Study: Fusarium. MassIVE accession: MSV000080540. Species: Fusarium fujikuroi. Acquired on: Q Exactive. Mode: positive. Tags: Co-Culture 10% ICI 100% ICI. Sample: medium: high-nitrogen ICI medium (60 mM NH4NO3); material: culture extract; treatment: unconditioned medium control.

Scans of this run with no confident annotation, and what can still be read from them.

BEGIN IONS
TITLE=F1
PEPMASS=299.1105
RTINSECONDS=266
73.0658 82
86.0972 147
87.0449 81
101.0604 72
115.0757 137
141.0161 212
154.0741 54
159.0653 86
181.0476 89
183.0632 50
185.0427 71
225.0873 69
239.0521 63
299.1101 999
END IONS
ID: Fragments with one fitting formula: 115.0757 C6H11O2+, 101.0604 C5H9O2+, 87.0449 C4H7O2+, 86.0972 C5H12N+, 73.0658 C4H9O+. Often a marker: 86.0972 (leucine or isoleucine immonium); isomers are possible.

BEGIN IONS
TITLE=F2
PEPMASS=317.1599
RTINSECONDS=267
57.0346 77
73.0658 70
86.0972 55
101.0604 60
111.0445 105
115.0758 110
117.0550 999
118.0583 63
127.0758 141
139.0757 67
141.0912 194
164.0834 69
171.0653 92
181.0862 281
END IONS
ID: Formula candidates: C15H25O7+ (score 0.57, explains 82%); C16H21N4O3+ (score 0.10, explains 78%). The first would be C15H24O7 as [M+H]+. Assuming C15H25O7+: fragments: 181.0862 C10H13O3+, 171.0653 C8H11O4+, 141.0912 C8H13O2+, 139.0757 C8H11O2+, 127.0758 C7H11O2+, 117.0550 C5H9O3+, 115.0758 C6H11O2+, 111.0445 C6H7O2+, 101.0604 C5H9O2+, 73.0658 C4H9O+, 57.0346 C3H5O+.

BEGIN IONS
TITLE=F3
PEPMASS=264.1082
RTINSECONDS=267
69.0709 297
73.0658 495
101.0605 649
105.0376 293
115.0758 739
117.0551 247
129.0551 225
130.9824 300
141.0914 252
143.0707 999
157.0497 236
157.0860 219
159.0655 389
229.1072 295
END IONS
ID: Formula candidates: C10H18NO7+ (score 0.67, explains 66%). The first would be C10H17NO7 as [M+H]+. Assuming C10H18NO7+: main product ions: 159.0655 C7H11O4+, 157.0860 C8H13O3+, 157.0497 C7H9O4+, 141.0914 C8H13O2+, 129.0551 C6H9O3+, 117.0551 C5H9O3+, 115.0758 C6H11O2+, 101.0605 C5H9O2+, 73.0658 C4H9O+, 69.0709 C5H9+.

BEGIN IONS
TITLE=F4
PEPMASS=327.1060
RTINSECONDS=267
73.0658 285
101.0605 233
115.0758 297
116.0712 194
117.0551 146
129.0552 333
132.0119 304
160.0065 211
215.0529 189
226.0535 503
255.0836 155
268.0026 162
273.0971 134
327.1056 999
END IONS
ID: Fragments with one fitting formula: 129.0552 C6H9O3+, 117.0551 C5H9O3+, 116.0712 C5H10NO2+, 115.0758 C6H11O2+, 101.0605 C5H9O2+.

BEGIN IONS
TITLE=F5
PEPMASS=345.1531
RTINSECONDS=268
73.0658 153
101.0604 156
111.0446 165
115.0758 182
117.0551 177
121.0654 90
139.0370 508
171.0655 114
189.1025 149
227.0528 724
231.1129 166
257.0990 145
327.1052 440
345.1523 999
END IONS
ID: Fragments with one fitting formula: 121.0654 C8H9O+, 117.0551 C5H9O3+, 115.0758 C6H11O2+, 111.0446 C6H7O2+, 101.0604 C5H9O2+.

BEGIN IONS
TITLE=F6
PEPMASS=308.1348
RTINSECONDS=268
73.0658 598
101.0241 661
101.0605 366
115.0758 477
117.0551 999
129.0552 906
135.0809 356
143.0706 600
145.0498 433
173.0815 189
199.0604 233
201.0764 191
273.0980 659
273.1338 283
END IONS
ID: Best ion formula, uncertain: C12H22NO8+.
Peak formulas, by exact mass: 73.0658 = C4H9O+; 101.0241 = C4H5O3+; 101.0605 = C5H9O2+; 115.0758 = C6H11O2+; 117.0551 = C5H9O3+; 129.0552 = C6H9O3+; 135.0809 = C9H11O+; 145.0498 = C6H9O4+; 173.0815 = C8H13O4+; 199.0604 = C9H11O5+; 201.0764 = C9H13O5+; 273.0980 = C12H17O7+

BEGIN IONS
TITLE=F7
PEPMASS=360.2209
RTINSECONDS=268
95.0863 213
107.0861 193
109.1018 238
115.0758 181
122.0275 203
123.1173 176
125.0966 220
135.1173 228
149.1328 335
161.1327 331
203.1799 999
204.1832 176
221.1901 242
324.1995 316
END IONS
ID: C18H34NO4S+; most likely C18H33NO4S as [M+H]+. No structure assigned.
Peak formulas, by exact mass: 95.0863 = C7H11+; 107.0861 = C8H11+; 109.1018 = C8H13+; 115.0758 = C6H11O2+; 122.0275 = C3H8NO2S+; 123.1173 = C9H15+; 125.0966 = C8H13O+; 135.1173 = C10H15+; 149.1328 = C11H17+; 161.1327 = C12H17+; 203.1799 = C15H23+; 221.1901 = C15H25O+; 324.1995 = C18H30NO2S+

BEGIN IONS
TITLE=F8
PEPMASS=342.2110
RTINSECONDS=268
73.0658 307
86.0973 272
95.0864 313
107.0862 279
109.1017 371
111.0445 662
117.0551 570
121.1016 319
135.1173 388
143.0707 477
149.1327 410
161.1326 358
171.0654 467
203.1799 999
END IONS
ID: Best ion formula, uncertain: C18H32NO3S+.
Peak formulas, by exact mass: 73.0658 = C4H9O+; 86.0973 = C5H12N+; 95.0864 = C7H11+; 107.0862 = C8H11+; 109.1017 = C8H13+; 111.0445 = C6H7O2+; 117.0551 = C5H9O3+; 121.1016 = C9H13+; 135.1173 = C10H15+; 149.1327 = C11H17+; 161.1326 = C12H17+; 203.1799 = C15H23+
